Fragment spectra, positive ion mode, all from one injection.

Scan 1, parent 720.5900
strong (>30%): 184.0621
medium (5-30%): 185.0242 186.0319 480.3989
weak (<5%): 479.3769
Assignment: Tentative composition C40H83NO7P+. Another ion of the same compound would help confirm this. RT 57.1 min.

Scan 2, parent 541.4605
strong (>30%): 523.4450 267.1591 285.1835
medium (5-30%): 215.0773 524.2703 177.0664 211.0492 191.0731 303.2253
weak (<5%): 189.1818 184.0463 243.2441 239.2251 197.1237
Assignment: Composition C36H61O3+; not identified further. This scan alone may not settle the call. RT 58.0 min.

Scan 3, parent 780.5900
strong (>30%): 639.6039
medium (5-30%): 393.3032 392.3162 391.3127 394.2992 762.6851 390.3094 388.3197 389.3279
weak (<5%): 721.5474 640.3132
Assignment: Tentative composition C45H83NO7P+. This scan alone may not settle the call. RT 58.1 min.

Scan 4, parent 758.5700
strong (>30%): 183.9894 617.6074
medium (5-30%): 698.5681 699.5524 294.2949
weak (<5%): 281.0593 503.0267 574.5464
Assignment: Tentative composition C42H81NO8P+. This scan alone may not settle the call. RT 57.3 min.

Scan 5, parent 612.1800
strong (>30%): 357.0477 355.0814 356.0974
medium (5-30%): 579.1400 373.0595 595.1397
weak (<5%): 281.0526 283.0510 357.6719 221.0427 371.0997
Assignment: Likely siloxane background ion. This scan alone may not settle the call. RT 57.3 min.

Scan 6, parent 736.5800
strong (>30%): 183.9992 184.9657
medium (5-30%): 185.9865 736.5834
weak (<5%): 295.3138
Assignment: Tentative composition C40H83NO8P+. This scan alone may not settle the call. RT 57.6 min.

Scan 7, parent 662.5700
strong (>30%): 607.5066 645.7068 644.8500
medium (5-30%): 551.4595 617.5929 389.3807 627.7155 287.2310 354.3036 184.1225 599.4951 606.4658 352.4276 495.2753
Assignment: Tentative composition C41H76NO5+. This scan alone may not settle the call. Much of the strong signal is not assigned to this ion. RT 57.8 min.

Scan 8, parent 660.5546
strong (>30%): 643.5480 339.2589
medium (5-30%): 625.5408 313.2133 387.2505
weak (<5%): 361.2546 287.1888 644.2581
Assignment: Tentative composition C41H74NO5+. This scan alone may not settle the call. RT 57.9 min.

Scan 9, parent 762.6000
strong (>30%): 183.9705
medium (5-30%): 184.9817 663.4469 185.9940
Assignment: Tentative composition C42H85NO8P+. This scan alone may not settle the call. Much of the strong signal is not assigned to this ion. RT 57.8 min.

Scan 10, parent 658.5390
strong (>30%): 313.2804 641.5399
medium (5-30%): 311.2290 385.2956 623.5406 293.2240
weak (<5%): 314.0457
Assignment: Composition C41H72NO5+; not identified further. Much of the strong signal is not assigned to this ion. RT 57.1 min.

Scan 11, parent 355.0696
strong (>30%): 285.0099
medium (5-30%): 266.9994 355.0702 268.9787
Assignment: Likely siloxane background ion. RT 57.5 min.

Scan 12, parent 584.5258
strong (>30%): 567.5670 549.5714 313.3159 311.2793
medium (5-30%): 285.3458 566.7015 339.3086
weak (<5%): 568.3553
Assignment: Tentative composition C35H70NO5+. Much of the strong signal is not assigned to this ion. RT 57.5 min.

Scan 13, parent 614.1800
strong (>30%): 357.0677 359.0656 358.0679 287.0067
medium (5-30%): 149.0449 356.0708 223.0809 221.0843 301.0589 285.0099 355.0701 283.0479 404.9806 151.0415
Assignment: Ranked ion formulas (unconfirmed): C29H32N3O10S+ 0.10. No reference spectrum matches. RT 57.4 min.

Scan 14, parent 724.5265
strong (>30%): 120.9663 164.0083 [C2H8NNaO4P+] 279.2683 [C19H35O+] 95.0857 [C7H11+]
medium (5-30%): 266.2845 [C18H36N+] 121.1013 [C9H13+] 109.1014 [C8H13+] 93.0701 [C7H9+] 135.1170 [C10H15+] 441.2377 [C21H39NaO6P+] 97.0649 [C6H9O+] 107.0857 [C8H11+] 91.0545 [C7H7+] 119.0856 [C9H11+]
Assignment: Composition C39H76NNaO7P+; not identified further. RT 57.3 min.

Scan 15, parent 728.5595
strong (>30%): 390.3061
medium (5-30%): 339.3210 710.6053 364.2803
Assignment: Tentative composition C41H79NO7P+. Likely class: Glycerophospholipids. This scan alone may not settle the call. RT 57.4 min.

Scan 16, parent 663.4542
strong (>30%): 495.2658 [C30H40O4P+] 551.3281 [C34H48O4P+]
medium (5-30%): 607.3909 [C38H56O4P+] 439.2033 [C26H32O4P+]
Assignment: [M+H]+ of C42H63O4P, probably Tris(2,4-di-tert-butylphenyl)phosphate, CC(C)(C)c1ccc(OP(=O)(Oc2ccc(C(C)(C)C)cc2C(C)(C)C)Oc2ccc(C(C)(C)C)cc2C(C)(C)C)c(C(C)(C)C)c1. Likely class: Organic phosphoric acids and derivatives. RT 57.5 min.
Structure candidates for C42H63O4P [M+H]+, most likely first: Tris(2,4-di-tert-butylphenyl)phosphate, CC(C)(C)c1ccc(OP(=O)(Oc2ccc(C(C)(C)C)cc2C(C)(C)C)Oc2ccc(C(C)(C)C)cc2C(C)(C)C)c(C(C)(C)C)c1, p=0.80; tris(3,5-ditert-butylphenyl) phosphate, CC(C)(C)c1cc(OP(=O)(Oc2cc(C(C)(C)C)cc(C(C)(C)C)c2)Oc2cc(C(C)(C)C)cc(C(C)(C)C)c2)cc(C(C)(C)C)c1, p=0.04; none of these, p=0.16

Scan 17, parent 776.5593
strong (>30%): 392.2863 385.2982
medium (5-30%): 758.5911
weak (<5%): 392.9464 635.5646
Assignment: Tentative composition C43H80NNaO7P+. Another ion of the same compound would help confirm this. RT 57.1 min.

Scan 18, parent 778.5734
strong (>30%): 392.2834 390.2893 387.3194 637.6061
medium (5-30%): 760.6045 389.3288 [C25H43NO2+•] 418.2955 [C25H40NO4+] 393.2697 364.2676
weak (<5%): 394.2920 361.2832 386.2909 415.3683
Assignment: Tentative composition C45H81NO7P+. This scan alone may not settle the call. RT 57.7 min.

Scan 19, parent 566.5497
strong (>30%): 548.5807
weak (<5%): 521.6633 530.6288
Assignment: Tentative composition C36H72NO3+. This scan alone may not settle the call. Much of the strong signal is not assigned to this ion. RT 57.7 min.

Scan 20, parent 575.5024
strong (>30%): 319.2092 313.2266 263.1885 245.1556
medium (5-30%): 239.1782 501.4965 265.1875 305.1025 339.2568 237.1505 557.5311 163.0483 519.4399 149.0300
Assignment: Composition C37H67O4+; not identified further. This scan alone may not settle the call. Much of the strong signal is not assigned to this ion. RT 58.0 min.

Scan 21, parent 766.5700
strong (>30%): 378.3165 [C27H40N+] 389.3272
medium (5-30%): 707.5604 [C42H78NO5P+•] 748.6495 625.6111
weak (<5%): 184.0661 406.3370
Assignment: Composition C44H81NO7P+; not identified further. Likely class: Glycerophospholipids. This scan alone may not settle the call. RT 58.1 min.

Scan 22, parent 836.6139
strong (>30%): 651.5665 184.0178
medium (5-30%): 776.5906 [C44H84NNaO6P+] 777.6034 652.4344 [C34H64NNaO7P+] 778.6970
weak (<5%): 184.8131
Assignment: Likely the lipid PC 38:2 (C46H88NO8P, [M+Na]+). Another ion of the same compound would help confirm this. RT 57.8 min.

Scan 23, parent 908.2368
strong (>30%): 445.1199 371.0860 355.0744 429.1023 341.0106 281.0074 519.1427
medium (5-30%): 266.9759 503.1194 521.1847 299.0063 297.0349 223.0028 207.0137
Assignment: Likely siloxane background ion. This scan alone may not settle the call. RT 57.3 min.

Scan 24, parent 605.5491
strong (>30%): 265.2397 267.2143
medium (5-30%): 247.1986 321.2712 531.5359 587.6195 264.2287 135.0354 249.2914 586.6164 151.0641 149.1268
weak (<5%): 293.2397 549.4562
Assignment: Composition C39H73O4+; not identified further. This scan alone may not settle the call. RT 58.2 min.

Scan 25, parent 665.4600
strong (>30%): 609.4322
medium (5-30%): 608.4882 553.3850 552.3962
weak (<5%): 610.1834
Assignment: Tentative composition C42H64O4P+. What was isolated is the M+2 isotope of that ion. RT 57.6 min.

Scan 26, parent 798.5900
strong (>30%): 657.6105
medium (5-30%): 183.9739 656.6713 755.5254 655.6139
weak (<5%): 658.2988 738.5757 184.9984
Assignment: Tentative composition C45H83NO8P+. What was isolated is the M+2 isotope of that ion. RT 57.9 min.

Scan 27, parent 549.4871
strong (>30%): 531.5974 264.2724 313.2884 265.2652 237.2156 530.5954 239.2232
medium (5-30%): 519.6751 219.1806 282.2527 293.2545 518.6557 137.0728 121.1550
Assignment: Composition C35H65O4+; not identified further. This scan alone may not settle the call. Much of the strong signal is not assigned to this ion. RT 57.6 min.

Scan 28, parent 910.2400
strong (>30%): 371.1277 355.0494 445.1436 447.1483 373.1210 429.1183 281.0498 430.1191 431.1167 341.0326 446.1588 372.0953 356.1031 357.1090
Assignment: Likely siloxane background ion. This scan alone may not settle the call. RT 57.3 min.

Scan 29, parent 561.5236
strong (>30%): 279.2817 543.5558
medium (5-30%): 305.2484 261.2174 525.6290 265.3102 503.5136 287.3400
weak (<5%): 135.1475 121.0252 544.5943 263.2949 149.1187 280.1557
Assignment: Tentative composition C37H69O3+. This scan alone may not settle the call. Much of the strong signal is not assigned to this ion. RT 57.1 min.

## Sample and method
Organism or sample type: Mus musculus
MS platform: LTQ Orbitrap Velos
Study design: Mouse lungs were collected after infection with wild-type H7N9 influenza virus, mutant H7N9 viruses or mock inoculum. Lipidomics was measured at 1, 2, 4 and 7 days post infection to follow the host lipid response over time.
Time: 7 days
Method: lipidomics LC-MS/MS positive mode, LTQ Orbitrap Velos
Material: lung
Data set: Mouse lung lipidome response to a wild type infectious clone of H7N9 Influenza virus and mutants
